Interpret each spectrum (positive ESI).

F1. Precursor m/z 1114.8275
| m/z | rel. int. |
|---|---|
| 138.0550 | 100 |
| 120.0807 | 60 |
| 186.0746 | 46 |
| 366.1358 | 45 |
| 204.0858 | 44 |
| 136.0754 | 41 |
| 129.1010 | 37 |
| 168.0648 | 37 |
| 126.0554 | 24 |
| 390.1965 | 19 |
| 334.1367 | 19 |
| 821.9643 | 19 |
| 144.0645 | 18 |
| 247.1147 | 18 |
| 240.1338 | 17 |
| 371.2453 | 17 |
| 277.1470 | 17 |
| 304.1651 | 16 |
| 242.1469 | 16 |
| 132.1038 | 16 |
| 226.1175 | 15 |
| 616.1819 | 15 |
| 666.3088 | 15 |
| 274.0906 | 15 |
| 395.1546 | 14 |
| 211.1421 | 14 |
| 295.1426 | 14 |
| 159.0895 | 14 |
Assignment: Fragments with one fitting formula: 126.0554 C6H8NO2+, 120.0807 C8H10N+. Often a marker: 120.0807 (phenylalanine immonium); isomers are possible. RT 466 s.

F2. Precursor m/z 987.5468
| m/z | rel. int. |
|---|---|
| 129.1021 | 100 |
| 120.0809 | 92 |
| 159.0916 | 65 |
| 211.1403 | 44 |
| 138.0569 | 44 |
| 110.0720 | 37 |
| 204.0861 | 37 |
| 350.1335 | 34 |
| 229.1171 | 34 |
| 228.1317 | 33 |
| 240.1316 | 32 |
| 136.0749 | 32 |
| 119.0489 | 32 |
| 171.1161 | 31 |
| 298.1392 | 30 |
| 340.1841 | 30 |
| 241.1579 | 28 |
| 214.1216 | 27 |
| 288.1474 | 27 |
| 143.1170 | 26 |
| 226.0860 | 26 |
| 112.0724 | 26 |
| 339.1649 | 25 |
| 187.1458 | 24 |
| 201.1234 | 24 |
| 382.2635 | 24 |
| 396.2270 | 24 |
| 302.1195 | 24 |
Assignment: Fragments with one fitting formula: 171.1161 C13H15+, 120.0809 C8H10N+. Often a marker: 120.0809 (phenylalanine immonium); isomers are possible. RT 473 s.

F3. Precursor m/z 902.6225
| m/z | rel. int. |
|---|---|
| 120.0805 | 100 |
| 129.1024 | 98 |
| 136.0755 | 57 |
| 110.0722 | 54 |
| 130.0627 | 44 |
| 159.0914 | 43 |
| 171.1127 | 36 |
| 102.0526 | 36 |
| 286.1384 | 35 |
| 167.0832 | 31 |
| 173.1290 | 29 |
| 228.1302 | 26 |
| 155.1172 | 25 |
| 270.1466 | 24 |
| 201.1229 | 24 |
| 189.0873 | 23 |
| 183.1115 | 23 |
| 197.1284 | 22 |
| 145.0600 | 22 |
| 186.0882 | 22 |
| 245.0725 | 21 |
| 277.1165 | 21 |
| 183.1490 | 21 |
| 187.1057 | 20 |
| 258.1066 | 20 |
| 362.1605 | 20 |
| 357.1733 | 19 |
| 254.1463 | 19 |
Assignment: Fragments with one fitting formula: 120.0805 C8H10N+. Often a marker: 120.0805 (phenylalanine immonium); isomers are possible. RT 478 s.

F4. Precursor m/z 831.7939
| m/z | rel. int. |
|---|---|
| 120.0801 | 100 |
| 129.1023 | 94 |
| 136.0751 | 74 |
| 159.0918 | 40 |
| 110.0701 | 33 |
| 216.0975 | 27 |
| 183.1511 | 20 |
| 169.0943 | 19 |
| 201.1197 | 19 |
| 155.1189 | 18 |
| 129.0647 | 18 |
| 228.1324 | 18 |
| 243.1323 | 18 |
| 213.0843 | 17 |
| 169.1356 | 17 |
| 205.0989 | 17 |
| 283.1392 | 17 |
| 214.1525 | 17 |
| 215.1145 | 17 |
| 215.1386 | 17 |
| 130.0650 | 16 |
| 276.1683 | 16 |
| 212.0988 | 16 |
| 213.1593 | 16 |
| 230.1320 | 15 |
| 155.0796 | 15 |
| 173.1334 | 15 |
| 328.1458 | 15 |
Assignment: Fragments with one fitting formula: 130.0650 C9H8N+, 120.0801 C8H10N+. Often a marker: 130.0650 (indole methylene), 120.0801 (phenylalanine immonium); isomers are possible. RT 480 s.

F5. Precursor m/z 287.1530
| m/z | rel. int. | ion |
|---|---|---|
| 180.0799 | 100 | C13H10N+ |
| 181.0865 | 43 |  |
| 182.0938 | 14 |  |
| 197.1023 | 10 |  |
| 287.1570 | 10 |  |
| 136.9328 | 8 |  |
| 106.0705 | 8 |  |
| 225.8887 | 8 |  |
| 198.1140 | 8 |  |
| 210.8824 | 7 |  |
| 233.8952 | 7 |  |
| 226.9535 | 6 |  |
| 206.8985 | 6 |  |
| 219.1697 | 6 |  |
| 220.9093 | 6 |  |
| 155.0708 | 6 |  |
| 169.0925 | 6 |  |
| 194.8670 | 6 |  |
| 196.8728 | 6 |  |
| 204.8706 | 5 |  |
| 199.0038 | 5 |  |
| 235.0957 | 5 |  |
| 106.0896 | 5 |  |
| 195.9562 | 5 |  |
| 213.9483 | 5 |  |
| 115.9692 | 5 |  |
| 240.1207 | 5 |  |
| 198.0152 | 5 |  |
Assignment: Tentative composition C20H19N2+. Estimated probability 0.57. RT 552 s.
Structure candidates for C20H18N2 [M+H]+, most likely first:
  N-(benzhydrylideneamino)-N-methylaniline, CN(N=C(c1ccccc1)c1ccccc1)c1ccccc1: 0.20
  something else: 0.80

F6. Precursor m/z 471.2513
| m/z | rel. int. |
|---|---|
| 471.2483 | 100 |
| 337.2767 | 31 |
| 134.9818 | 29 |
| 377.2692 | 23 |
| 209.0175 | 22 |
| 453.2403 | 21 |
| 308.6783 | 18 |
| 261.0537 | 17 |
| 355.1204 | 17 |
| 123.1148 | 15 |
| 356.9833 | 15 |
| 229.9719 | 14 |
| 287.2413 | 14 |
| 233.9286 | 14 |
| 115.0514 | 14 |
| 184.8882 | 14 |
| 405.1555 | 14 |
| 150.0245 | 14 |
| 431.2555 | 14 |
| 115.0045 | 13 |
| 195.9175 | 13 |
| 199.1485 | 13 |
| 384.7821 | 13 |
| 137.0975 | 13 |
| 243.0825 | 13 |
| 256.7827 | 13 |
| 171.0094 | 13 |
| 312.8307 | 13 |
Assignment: Tentative composition C22H41NaO7P+. The call may need more than this one scan. RT 571 s.

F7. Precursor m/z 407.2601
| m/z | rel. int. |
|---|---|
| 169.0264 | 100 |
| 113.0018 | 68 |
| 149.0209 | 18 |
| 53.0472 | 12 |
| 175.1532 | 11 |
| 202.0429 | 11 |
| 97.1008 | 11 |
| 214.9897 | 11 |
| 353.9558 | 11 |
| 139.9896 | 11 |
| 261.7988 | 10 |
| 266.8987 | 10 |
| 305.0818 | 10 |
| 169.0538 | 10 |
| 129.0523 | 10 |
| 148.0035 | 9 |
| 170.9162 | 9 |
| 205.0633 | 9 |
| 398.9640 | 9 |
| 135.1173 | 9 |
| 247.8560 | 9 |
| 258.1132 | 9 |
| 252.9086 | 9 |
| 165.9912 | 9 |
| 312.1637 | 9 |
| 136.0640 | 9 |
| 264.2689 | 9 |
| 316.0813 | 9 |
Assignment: Fragments with one fitting formula: 135.1173 C10H15+, 97.1008 C7H13+. RT 574 s.

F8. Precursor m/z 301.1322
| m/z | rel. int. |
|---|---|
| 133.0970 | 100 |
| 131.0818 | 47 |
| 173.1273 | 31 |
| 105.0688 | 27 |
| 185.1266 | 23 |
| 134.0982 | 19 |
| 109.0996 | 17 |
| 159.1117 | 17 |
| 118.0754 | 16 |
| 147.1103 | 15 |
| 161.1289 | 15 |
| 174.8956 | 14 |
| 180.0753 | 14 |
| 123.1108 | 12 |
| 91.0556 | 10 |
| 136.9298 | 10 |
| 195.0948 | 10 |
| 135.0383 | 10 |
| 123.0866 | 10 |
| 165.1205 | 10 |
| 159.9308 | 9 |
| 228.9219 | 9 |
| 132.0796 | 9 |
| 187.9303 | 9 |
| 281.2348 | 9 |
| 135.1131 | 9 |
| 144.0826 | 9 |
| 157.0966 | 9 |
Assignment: Ranked ion formulas (unconfirmed): C12H21N4O3S+ 0.13. RT 590 s.

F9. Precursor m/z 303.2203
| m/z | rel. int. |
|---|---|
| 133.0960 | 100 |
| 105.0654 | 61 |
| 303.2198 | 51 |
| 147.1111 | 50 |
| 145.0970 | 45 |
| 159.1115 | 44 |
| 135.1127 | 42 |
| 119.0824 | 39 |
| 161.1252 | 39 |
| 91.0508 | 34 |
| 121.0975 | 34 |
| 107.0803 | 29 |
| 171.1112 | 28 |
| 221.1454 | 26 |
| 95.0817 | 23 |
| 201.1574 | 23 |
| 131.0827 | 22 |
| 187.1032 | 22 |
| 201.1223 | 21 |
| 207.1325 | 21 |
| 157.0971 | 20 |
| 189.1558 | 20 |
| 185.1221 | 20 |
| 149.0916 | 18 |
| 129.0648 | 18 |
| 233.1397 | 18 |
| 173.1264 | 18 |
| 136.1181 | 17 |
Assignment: Unknown. RT 626 s.

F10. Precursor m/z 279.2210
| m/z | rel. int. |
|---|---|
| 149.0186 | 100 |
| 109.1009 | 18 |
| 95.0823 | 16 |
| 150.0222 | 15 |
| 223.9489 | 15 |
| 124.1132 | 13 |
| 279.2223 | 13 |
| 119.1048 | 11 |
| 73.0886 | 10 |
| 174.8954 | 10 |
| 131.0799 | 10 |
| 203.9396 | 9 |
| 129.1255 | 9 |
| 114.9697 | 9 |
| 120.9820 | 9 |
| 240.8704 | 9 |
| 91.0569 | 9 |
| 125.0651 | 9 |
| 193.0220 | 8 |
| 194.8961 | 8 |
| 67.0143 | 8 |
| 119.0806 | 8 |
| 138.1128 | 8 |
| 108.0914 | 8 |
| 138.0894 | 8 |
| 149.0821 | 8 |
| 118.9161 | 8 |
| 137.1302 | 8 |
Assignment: Not annotated. RT 626 s.

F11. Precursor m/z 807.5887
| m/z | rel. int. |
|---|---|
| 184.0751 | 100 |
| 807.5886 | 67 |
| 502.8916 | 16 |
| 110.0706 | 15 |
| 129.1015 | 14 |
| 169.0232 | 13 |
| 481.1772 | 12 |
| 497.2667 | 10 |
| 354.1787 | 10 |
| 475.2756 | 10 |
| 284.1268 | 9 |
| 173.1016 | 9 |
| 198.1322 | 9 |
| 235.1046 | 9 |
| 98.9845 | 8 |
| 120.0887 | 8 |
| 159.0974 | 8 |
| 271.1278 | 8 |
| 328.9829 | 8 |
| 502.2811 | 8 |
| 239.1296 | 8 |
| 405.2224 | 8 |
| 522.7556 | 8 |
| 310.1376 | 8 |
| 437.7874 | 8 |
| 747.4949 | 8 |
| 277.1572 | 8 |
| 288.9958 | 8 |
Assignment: Fragments with one fitting formula: 173.1016 C6H13N4O2+, 169.0232 C6H5N2O4+. RT 671 s.

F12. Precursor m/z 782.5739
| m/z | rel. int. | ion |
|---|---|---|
| 184.0749 | 100 | C12H10NO+ |
| 146.9833 | 27 | C4H4O4P+ |
| 782.5706 | 26 | C44H81NO8P+ (precursor) |
| 723.4983 | 15 | C41H72O8P+ loss of C3H9N |
| 599.5040 | 15 |  |
| 577.5258 | 9 | C34H74O4P+ |
| 600.5085 | 7 |  |
| 597.4883 | 7 |  |
| 722.4880 | 7 |  |
| 133.0857 | 6 |  |
| 598.4901 | 6 | C35H69NO4P+ |
| 453.2465 | 5 |  |
| 724.5040 | 5 |  |
| 721.4820 | 4 |  |
| 124.9990 | 4 | C2H6O4P+ |
| 467.2578 | 4 | C25H40O6P+ |
Assignment: Tentative composition C44H81NO8P+. This scan alone may not settle the call. Estimated probability 0.50. RT 681 s.

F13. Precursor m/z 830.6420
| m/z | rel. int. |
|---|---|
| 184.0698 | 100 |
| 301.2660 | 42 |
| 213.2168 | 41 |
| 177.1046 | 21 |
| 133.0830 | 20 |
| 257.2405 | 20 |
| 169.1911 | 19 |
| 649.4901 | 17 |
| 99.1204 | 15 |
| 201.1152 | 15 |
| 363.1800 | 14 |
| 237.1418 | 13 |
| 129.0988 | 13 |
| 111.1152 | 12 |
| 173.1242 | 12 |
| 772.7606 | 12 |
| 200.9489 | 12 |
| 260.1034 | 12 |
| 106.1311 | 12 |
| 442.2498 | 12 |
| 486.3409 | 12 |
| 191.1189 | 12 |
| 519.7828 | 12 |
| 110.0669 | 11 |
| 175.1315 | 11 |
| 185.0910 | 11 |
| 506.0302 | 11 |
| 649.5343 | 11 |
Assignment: Fragments with one fitting formula: 111.1152 C8H15+. RT 717 s.

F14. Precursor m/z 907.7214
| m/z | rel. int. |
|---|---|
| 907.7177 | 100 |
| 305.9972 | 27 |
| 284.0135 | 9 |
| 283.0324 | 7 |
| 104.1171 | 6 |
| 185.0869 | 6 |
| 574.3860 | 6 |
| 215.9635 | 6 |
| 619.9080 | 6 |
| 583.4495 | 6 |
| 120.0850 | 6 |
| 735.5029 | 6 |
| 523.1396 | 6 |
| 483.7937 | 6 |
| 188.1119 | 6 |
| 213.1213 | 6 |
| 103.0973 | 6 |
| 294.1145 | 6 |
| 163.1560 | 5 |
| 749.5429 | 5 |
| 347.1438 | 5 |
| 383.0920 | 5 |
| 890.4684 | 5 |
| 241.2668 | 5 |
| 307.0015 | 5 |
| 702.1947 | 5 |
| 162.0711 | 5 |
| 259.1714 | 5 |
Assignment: Fragments with one fitting formula: 163.1560 C6H19N4O+, 104.1171 C4H14N3+, 103.0973 C3H11N4+. RT 755 s.

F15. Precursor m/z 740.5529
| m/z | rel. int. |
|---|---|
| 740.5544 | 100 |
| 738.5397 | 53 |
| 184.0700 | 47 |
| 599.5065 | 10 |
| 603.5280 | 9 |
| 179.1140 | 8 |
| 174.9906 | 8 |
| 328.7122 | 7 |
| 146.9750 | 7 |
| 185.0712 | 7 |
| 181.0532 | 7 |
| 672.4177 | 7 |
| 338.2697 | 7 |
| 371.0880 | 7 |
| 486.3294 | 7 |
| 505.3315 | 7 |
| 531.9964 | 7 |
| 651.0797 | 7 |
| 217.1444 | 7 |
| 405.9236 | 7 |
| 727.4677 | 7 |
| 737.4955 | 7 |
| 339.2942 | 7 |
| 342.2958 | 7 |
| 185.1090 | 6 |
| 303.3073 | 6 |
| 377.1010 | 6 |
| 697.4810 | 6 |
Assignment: Composition C40H80NNaO7P+; not identified further. This ion alone may not settle the call. RT 773 s.

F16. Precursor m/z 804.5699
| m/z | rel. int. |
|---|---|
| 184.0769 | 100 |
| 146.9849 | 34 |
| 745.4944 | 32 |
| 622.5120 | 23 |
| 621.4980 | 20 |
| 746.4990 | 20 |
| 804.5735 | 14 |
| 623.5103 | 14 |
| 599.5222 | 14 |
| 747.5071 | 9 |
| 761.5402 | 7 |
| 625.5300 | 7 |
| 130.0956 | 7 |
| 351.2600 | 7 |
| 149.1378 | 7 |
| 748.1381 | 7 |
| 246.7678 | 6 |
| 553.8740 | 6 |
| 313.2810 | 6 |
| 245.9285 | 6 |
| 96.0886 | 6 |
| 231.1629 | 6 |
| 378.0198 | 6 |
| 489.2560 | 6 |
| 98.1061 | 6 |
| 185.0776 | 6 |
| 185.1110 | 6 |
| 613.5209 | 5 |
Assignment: Precursor loses C3H9N to 745.4944. Fragments with one fitting formula: 149.1378 C5H17N4O+. RT 808 s.

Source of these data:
Organism or sample type: Homo sapiens
Acquired on: maXis
Study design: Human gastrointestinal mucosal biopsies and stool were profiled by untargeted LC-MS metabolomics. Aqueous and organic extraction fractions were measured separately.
Sample: method: aqueous extract, maXis; material: gastrointestinal mucosal biopsy or stool
Dataset: Human dataset
Tags: Human, Gastrointestinal tract
